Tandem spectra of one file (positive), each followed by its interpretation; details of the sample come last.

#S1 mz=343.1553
peak_mz = 105.033; RelativeIntensity = 28; ion = C7H5O+ | peak_mz = 144.106; RelativeIntensity = 5 | peak_mz = 163.074; RelativeIntensity = 100; ion = C10H11O2+ (loss of C10H12O3) | peak_mz = 164.081; RelativeIntensity = 12 |
peak_mz = 207.064; RelativeIntensity = 4; ion = C11H11O4+ (loss of C9H12O) | peak_mz = 278.083; RelativeIntensity = 5 | peak_mz = 309.216; RelativeIntensity = 6 | peak_mz = 325.174; RelativeIntensity = 5 |
peak_mz = 325.224; RelativeIntensity = 4 | peak_mz = 341.187; RelativeIntensity = 7
Result: Tentatively Di(propylene glycol) dibenzoate, CC(COCC(C)OC(=O)c1ccccc1)OC(=O)c1ccccc1 (C20H22O5, [M+H]+). Elutes at 3.4 min.
Possible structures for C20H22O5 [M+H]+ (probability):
- Di(propylene glycol) dibenzoate, CC(COCC(C)OC(=O)c1ccccc1)OC(=O)c1ccccc1 (52%)
- 2-(2-benzoyloxypropoxy)propyl benzoate, CC(COC(=O)c1ccccc1)OCC(C)OC(=O)c1ccccc1 (8%)
- 3-(3-benzoyloxypropoxy)propyl benzoate, O=C(OCCCOCCCOC(=O)c1ccccc1)c1ccccc1 (5%)
- not listed (35%)

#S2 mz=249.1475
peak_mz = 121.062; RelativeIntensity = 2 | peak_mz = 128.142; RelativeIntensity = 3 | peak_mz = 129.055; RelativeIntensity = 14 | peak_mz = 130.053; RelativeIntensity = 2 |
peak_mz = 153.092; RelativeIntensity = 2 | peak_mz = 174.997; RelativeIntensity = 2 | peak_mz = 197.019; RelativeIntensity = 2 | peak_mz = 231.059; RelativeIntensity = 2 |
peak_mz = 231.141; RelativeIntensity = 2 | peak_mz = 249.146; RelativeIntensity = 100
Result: Tentative composition C15H21O3+. This scan alone may not settle the call. Elutes at 3.5 min.

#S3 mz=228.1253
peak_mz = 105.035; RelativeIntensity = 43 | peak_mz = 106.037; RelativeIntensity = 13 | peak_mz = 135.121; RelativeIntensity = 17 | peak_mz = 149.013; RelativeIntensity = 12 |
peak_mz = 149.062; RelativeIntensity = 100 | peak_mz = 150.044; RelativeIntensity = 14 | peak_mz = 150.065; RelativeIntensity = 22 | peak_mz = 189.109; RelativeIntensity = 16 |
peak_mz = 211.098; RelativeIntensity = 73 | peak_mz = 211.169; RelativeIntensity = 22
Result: Mass differences fit NH3 to 211.098. Elutes at 3.4 min.

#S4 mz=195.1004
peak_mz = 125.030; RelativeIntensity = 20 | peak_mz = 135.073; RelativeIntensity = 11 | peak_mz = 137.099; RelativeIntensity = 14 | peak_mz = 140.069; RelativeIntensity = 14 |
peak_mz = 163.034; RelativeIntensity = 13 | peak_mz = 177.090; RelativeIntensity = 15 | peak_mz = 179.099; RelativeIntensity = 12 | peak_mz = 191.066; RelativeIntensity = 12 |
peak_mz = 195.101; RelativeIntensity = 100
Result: The ion is C9H16NaO3+. Another ion of the same compound would help confirm this. Elutes at 3.4 min.

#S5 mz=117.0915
peak_mz = 89.060; RelativeIntensity = 18; ion = C4H9O2+ (loss of C2H4) | peak_mz = 90.937; RelativeIntensity = 3 | peak_mz = 117.091; RelativeIntensity = 100; ion = precursor
Result: C6H13O2+; most likely C6H12O2 as [M+H]+. No structure assigned. This scan alone may not settle the call. Elutes at 3.5 min.
Possible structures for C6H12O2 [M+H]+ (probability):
- Ethyl isobutyrate, CCOC(=O)C(C)C (21%)
- Methyl (R)-2-methylbutanoate, CCC(C)C(=O)OC (6%)
- Methyl pentanoate, CCCCC(=O)OC (6%)
- CCC(C)CC(=O)O (6%)
- Butyl acetate, CCCCOC(C)=O (4%)
- not listed (57%)

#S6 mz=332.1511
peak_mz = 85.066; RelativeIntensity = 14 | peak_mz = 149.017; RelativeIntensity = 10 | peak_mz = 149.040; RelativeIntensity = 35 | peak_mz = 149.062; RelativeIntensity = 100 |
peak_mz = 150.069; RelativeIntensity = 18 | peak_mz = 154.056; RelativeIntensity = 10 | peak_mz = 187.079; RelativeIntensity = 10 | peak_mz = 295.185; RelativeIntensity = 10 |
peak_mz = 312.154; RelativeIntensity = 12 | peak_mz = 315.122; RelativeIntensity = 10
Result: The ion is C18H22NO5+. This scan alone may not settle the call. Some main peaks are unassigned, so the spectrum may be mixed. Elutes at 3.5 min.

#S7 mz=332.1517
peak_mz = 105.029; RelativeIntensity = 12 | peak_mz = 149.060; RelativeIntensity = 100; ion = C9H9O2+ (loss of C9H13NO3) | peak_mz = 150.062; RelativeIntensity = 17 | peak_mz = 167.151; RelativeIntensity = 9 |
peak_mz = 175.073; RelativeIntensity = 6 | peak_mz = 196.180; RelativeIntensity = 6 | peak_mz = 230.014; RelativeIntensity = 6 | peak_mz = 281.151; RelativeIntensity = 6 |
peak_mz = 313.196; RelativeIntensity = 7 | peak_mz = 315.121; RelativeIntensity = 6; ion = C18H19O5+ (loss of NH3)
Result: Tentative composition C18H22NO5+. Elutes at 3.4 min.

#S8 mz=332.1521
peak_mz = 105.035; RelativeIntensity = 21; ion = C7H5O+ | peak_mz = 137.071; RelativeIntensity = 11 | peak_mz = 149.060; RelativeIntensity = 100; ion = C9H9O2+ (loss of C9H13NO3) | peak_mz = 151.074; RelativeIntensity = 17; ion = C9H11O2+ (loss of C9H11NO3) |
peak_mz = 165.055; RelativeIntensity = 12; ion = C9H9O3+ (loss of C9H13NO2) | peak_mz = 189.087; RelativeIntensity = 12 | peak_mz = 259.163; RelativeIntensity = 11 | peak_mz = 285.114; RelativeIntensity = 13; ion = C17H17O4+ (loss of CH5NO) |
peak_mz = 295.194; RelativeIntensity = 10 | peak_mz = 312.187; RelativeIntensity = 12
Result: Tentative composition C18H22NO5+. This scan alone may not settle the call. Elutes at 3.4 min.

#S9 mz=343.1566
peak_mz = 99.044; RelativeIntensity = 4; ion = C5H7O2+ | peak_mz = 105.033; RelativeIntensity = 18; ion = C7H5O+ | peak_mz = 137.049; RelativeIntensity = 4 | peak_mz = 163.076; RelativeIntensity = 100; ion = C10H11O2+ (loss of C10H12O3) |
peak_mz = 164.072; RelativeIntensity = 5 | peak_mz = 197.115; RelativeIntensity = 6 | peak_mz = 203.071; RelativeIntensity = 5; ion = C12H11O3+ (loss of C8H12O2) | peak_mz = 214.964; RelativeIntensity = 5 |
peak_mz = 326.229; RelativeIntensity = 6 | peak_mz = 341.265; RelativeIntensity = 5
Result: Tentatively Di(propylene glycol) dibenzoate, CC(COCC(C)OC(=O)c1ccccc1)OC(=O)c1ccccc1 or a related isomer (C20H22O5, [M+H]+). This scan alone may not settle the call. Elutes at 3.4 min.
Possible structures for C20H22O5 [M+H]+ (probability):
- Di(propylene glycol) dibenzoate, CC(COCC(C)OC(=O)c1ccccc1)OC(=O)c1ccccc1 (42%)
- 2-(2-benzoyloxypropoxy)propyl benzoate, CC(COC(=O)c1ccccc1)OCC(C)OC(=O)c1ccccc1 (6%)
- 3-(3-benzoyloxypropoxy)propyl benzoate, O=C(OCCCOCCCOC(=O)c1ccccc1)c1ccccc1 (4%)
- not listed (48%)

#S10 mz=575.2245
peak_mz = 233.075; RelativeIntensity = 18 | peak_mz = 261.096; RelativeIntensity = 6 | peak_mz = 277.110; RelativeIntensity = 7; ion = C15H17O5+ | peak_mz = 337.096; RelativeIntensity = 16 |
peak_mz = 338.104; RelativeIntensity = 7 | peak_mz = 363.171; RelativeIntensity = 4; ion = C25H24NaO+ | peak_mz = 365.136; RelativeIntensity = 100 | peak_mz = 366.136; RelativeIntensity = 22 |
peak_mz = 367.135; RelativeIntensity = 8 | peak_mz = 367.164; RelativeIntensity = 6; ion = C24H24NaO2+
Result: C31H36NaO9+; most likely C31H36O9 as [M+Na]+. No structure assigned. This scan alone may not settle the call. Elutes at 3.5 min.

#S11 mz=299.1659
peak_mz = 107.051; RelativeIntensity = 100; ion = C7H7O+ (loss of C12H16O2) | peak_mz = 145.065; RelativeIntensity = 12; ion = C10H9O+ (loss of C9H14O2) | peak_mz = 164.110; RelativeIntensity = 12 | peak_mz = 187.096; RelativeIntensity = 11 |
peak_mz = 187.119; RelativeIntensity = 19 | peak_mz = 257.248; RelativeIntensity = 12 | peak_mz = 281.132; RelativeIntensity = 12 | peak_mz = 281.156; RelativeIntensity = 10; ion = C19H21O2+ (loss of H2O) |
peak_mz = 282.203; RelativeIntensity = 9 | peak_mz = 297.163; RelativeIntensity = 12
Result: The ion is C19H23O3+. This scan alone may not settle the call. Elutes at 3.5 min.

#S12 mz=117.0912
peak_mz = 87.045; RelativeIntensity = 9; ion = C4H7O2+ (loss of C2H6) | peak_mz = 89.104; RelativeIntensity = 2 | peak_mz = 117.092; RelativeIntensity = 100; ion = precursor
Result: C6H13O2+; most likely C6H12O2 as [M+H]+. No structure assigned. This scan alone may not settle the call. Elutes at 3.5 min.
Possible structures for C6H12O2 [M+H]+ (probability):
- ethyl butanoate, CCCC(=O)OCC (23%)
- Ethyl isobutyrate, CCOC(=O)C(C)C (10%)
- 1-ethoxy-1-methoxyprop-1-ene, CC=C(OC)OCC (7%)
- not listed (60%)

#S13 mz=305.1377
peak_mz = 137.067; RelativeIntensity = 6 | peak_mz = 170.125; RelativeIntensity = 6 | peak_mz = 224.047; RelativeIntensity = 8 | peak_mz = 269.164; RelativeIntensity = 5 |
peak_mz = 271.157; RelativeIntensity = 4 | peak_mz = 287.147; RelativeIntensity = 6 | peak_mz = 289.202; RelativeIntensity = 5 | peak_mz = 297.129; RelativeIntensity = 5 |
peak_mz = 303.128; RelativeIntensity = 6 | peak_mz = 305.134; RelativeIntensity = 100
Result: Tentative composition C15H22NaO5+. Another ion of the same compound would help confirm this. Elutes at 3.4 min.

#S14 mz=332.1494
peak_mz = 133.017; RelativeIntensity = 9 | peak_mz = 149.027; RelativeIntensity = 12 | peak_mz = 149.061; RelativeIntensity = 100; ion = C9H9O2+ (loss of C9H13NO3) | peak_mz = 150.060; RelativeIntensity = 13 |
peak_mz = 173.118; RelativeIntensity = 9; ion = C9H17O3+ (loss of C9H5NO2) | peak_mz = 210.128; RelativeIntensity = 8; ion = C15H16N+ (loss of C3H6O5) | peak_mz = 256.057; RelativeIntensity = 9 | peak_mz = 277.173; RelativeIntensity = 11 |
peak_mz = 285.116; RelativeIntensity = 13 | peak_mz = 287.143; RelativeIntensity = 11
Result: Tentative composition C18H22NO5+. Elutes at 3.5 min.

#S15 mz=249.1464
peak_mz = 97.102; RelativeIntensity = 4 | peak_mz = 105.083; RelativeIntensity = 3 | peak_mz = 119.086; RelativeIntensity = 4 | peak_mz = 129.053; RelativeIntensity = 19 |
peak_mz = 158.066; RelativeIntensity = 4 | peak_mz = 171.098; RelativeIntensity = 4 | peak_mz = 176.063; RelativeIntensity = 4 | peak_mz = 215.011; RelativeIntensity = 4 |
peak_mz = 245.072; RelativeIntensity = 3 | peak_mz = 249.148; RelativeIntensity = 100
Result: Tentative composition C15H21O3+. This scan alone may not settle the call. Elutes at 3.4 min.

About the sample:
Organism or sample type: Homo sapiens
Acquired on: maXis
Sample metadata: material: skin swab; clinical group: deceased; method: reverse phase C18, positive ESI, maXis II; treatment: decomposition of donor body outdoors; extract: 80% methanol
Data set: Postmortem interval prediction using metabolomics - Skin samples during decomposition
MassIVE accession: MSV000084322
